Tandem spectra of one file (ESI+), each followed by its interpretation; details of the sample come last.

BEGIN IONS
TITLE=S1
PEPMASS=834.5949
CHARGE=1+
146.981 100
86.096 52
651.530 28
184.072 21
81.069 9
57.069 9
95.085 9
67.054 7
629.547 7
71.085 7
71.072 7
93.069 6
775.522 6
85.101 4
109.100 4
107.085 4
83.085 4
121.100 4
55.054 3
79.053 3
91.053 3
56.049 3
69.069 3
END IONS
Likely formula C46H86NO8P ([M+Na]+, ion C46H86NNaO8P+). (p = 0.83). RT = 16.1 min.
Peaks: 57.069: C4H9+; 67.054: C5H7+; 71.085: C5H11+; 81.069: C6H9+; 85.101: C6H13+; 86.096: C5H12N+; 93.069: C7H9+; 95.085: C7H11+; 107.085: C8H11+; 109.100: C8H13+; 146.981: C2H5NaO4P+; 629.547: C41H73O4+; 775.522: C43H77NaO8P+ (C3H9N lost)

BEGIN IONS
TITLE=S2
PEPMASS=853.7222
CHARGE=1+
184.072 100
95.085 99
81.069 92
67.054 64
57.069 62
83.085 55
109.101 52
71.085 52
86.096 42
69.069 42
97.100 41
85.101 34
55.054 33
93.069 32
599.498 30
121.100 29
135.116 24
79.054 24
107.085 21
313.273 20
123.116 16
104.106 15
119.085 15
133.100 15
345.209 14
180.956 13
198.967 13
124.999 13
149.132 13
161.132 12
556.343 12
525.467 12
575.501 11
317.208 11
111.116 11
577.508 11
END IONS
Low-mass fragments fit 161.132 C12H17+, 149.132 C11H17+, 135.116 C10H15+, 123.116 C9H15+, 121.100 C9H13+, 119.085 C9H11+, 111.116 C8H15+, 109.101 C8H13+, 107.085 C8H11+, 104.106 C5H14NO+, 97.100 C7H13+, 95.085 C7H11+, 93.069 C7H9+, 86.096 C5H12N+, 85.101 C6H13+, 83.085 C6H11+, 81.069 C6H9+, 79.054 C6H7+, 71.085 C5H11+, 69.069 C5H9+, 67.054 C5H7+, 57.069 C4H9+, 55.054 C4H7+. RT = 16.1 min

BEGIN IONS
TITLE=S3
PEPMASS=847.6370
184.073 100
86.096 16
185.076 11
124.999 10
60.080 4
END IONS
A weak lead: PC O-42:7, C50H88NO7P, [M+H]+. The selected precursor is its M+1 isotope peak. (p = 0.68). RT = 16.1 min

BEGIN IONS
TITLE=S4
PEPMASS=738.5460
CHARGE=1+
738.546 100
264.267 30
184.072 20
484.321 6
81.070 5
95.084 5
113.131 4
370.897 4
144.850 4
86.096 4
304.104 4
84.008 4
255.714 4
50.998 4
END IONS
Low-mass fragments fit 113.131 C8H17+, 95.084 C7H11+, 86.096 C5H12N+, 81.070 C6H9+. RT = 16.1 min

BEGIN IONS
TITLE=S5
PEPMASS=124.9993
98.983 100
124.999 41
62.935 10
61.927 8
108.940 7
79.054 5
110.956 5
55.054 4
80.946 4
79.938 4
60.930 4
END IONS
Ion formula probably C2H6O4P+. Possibly formed in the source. (p = 0.90). RT = 16.1 min.
Peaks: 98.983: H4O4P+ (C2H2 lost); 124.999: precursor

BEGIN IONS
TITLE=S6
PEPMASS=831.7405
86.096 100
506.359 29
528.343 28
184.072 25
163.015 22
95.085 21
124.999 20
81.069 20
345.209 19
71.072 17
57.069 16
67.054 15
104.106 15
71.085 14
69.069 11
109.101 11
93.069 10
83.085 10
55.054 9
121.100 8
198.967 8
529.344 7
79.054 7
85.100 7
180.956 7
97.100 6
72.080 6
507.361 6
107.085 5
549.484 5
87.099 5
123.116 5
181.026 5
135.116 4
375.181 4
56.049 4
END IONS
Low-mass fragments fit 123.116 C9H15+, 121.100 C9H13+, 109.101 C8H13+, 107.085 C8H11+, 104.106 C5H14NO+, 97.100 C7H13+, 95.085 C7H11+, 93.069 C7H9+, 86.096 C5H12N+, 85.100 C6H13+, 83.085 C6H11+, 81.069 C6H9+, 79.054 C6H7+, 72.080 C4H10N+, 71.085 C5H11+, 69.069 C5H9+, 67.054 C5H7+, 57.069 C4H9+, 55.054 C4H7+. RT = 16.2 min

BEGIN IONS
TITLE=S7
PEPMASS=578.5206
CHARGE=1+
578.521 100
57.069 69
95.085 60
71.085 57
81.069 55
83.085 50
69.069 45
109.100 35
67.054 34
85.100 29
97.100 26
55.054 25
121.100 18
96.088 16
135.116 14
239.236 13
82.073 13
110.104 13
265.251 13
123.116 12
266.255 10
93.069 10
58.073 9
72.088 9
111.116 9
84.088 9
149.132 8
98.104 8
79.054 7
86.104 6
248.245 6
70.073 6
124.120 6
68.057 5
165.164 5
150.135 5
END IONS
Ion formula probably C37H69O4+. RT = 16.2 min

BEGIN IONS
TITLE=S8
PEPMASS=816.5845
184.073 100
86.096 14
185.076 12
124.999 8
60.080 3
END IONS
Ion formula probably C46H84NNaO7P+. Class: Glycerophospholipids. (p = 0.57). RT = 16.3 min.
Peaks: 86.096: C5H12N+

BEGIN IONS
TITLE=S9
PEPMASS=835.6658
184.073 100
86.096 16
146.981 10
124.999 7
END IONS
Ion formula probably C47H93N2NaO6P+. (p = 0.60). RT = 16.3 min.
Peaks: 86.096: C5H12N+; 146.981: C2H5NaO4P+

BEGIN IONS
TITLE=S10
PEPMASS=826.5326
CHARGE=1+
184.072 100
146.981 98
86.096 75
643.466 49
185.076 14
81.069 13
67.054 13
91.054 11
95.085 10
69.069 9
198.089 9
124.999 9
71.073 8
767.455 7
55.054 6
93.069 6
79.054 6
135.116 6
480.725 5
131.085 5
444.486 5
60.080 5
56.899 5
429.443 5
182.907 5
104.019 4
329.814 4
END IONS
Ion formula probably C46H78NNaO8P+. (p = 0.84). RT = 16.3 min.
Peaks: 55.054: C4H7+; 60.080: C3H10N+; 67.054: C5H7+; 69.069: C5H9+; 79.054: C6H7+; 81.069: C6H9+; 86.096: C5H12N+; 91.054: C7H7+; 93.069: C7H9+; 95.085: C7H11+; 131.085: C10H11+; 135.116: C10H15+; 146.981: C2H5NaO4P+; 198.089: C13H12NO+; 429.443: C31H57+; 767.455: C43H69NaO8P+ (C3H9N lost)

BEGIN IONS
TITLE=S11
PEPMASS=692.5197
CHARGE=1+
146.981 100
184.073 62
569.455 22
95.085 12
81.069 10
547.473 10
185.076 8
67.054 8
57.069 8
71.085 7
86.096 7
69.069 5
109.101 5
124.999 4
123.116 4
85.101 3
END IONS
Ion formula probably C37H75NO8P+. RT = 16.3 min

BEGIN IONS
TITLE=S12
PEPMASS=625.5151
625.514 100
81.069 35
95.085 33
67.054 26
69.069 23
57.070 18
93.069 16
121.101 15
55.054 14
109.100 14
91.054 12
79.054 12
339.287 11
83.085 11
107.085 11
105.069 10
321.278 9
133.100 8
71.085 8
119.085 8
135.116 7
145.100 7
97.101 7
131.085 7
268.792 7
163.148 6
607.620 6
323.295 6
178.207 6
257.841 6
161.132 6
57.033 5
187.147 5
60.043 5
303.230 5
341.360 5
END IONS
Likely formula C41H70O5 ([M+H-H2O]+, ion C41H69O4+). (p = 0.87). RT = 16.4 min.
Peaks: 55.054: C4H7+; 57.033: C3H5O+; 57.070: C4H9+; 67.054: C5H7+; 69.069: C5H9+; 71.085: C5H11+; 79.054: C6H7+; 81.069: C6H9+; 83.085: C6H11+; 91.054: C7H7+; 93.069: C7H9+; 95.085: C7H11+; 97.101: C7H13+; 105.069: C8H9+; 107.085: C8H11+; 109.100: C8H13+; 119.085: C9H11+; 121.101: C9H13+; 131.085: C10H11+; 133.100: C10H13+; 135.116: C10H15+; 145.100: C11H13+; 161.132: C12H17+; 163.148: C12H19+; 187.147: C14H19+; 303.230: C20H31O2+; 339.287: C21H39O3+; 625.514: precursor

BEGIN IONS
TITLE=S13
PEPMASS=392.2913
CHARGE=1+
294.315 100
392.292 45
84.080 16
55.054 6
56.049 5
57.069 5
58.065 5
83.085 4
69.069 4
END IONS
The ion is C20H43NO4P+. RT = 16.4 min

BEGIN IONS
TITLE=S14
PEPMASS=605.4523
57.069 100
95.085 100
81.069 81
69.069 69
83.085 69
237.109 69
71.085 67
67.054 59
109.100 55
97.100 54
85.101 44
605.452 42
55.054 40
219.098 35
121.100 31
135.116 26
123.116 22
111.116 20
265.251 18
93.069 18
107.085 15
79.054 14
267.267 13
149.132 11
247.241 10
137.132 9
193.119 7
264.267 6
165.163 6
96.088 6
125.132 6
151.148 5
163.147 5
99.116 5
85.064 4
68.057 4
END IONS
Low-mass fragments fit 149.132 C11H17+, 137.132 C10H17+, 135.116 C10H15+, 125.132 C9H17+, 123.116 C9H15+, 121.100 C9H13+, 111.116 C8H15+, 109.100 C8H13+, 107.085 C8H11+, 97.100 C7H13+, 95.085 C7H11+, 93.069 C7H9+, 85.101 C6H13+, 83.085 C6H11+, 81.069 C6H9+, 79.054 C6H7+, 71.085 C5H11+, 69.069 C5H9+, 67.054 C5H7+, 57.069 C4H9+, 55.054 C4H7+. Formula candidates: C38H62NaO4+ (score 0.10, explains 100%). RT = 16.4 min

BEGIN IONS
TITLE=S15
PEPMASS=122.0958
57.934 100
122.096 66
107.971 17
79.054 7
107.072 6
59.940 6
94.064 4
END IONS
Ion formula probably C8H12N+. Much of the strong signal is not assigned to this ion. RT = 16.4 min

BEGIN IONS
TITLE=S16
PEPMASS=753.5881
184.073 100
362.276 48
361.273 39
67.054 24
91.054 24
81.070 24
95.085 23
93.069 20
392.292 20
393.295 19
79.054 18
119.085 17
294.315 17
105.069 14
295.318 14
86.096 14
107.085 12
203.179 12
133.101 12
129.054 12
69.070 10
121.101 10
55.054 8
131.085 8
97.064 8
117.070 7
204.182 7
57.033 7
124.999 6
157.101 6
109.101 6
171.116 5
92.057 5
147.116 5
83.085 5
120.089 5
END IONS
Ion formula probably C41H83N2NaO6P+. This scan alone may not settle the call. (p = 0.83). RT = 16.4 min.
Peaks: 55.054: C4H7+; 57.033: C3H5O+; 67.054: C5H7+; 69.070: C5H9+; 79.054: C6H7+; 81.070: C6H9+; 83.085: C6H11+; 86.096: C5H12N+; 91.054: C7H7+; 93.069: C7H9+; 95.085: C7H11+; 97.064: C6H9O+; 105.069: C8H9+; 107.085: C8H11+; 109.101: C8H13+; 117.070: C9H9+; 119.085: C9H11+; 121.101: C9H13+; 131.085: C10H11+; 133.101: C10H13+; 147.116: C11H15+; 157.101: C12H13+; 171.116: C13H15+; 203.179: C15H23+; 392.292: C27H38NO+

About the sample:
Species: Homo sapiens
MS platform: Orbitrap Fusion Lumos
Preparation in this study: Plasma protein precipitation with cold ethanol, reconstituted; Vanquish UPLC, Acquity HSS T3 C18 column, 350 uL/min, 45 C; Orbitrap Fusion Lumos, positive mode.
Material: plasma (NIST SRM 1950)
Method: C18 HSS T3, positive mode
Extract: cold ethanol protein precipitation
Data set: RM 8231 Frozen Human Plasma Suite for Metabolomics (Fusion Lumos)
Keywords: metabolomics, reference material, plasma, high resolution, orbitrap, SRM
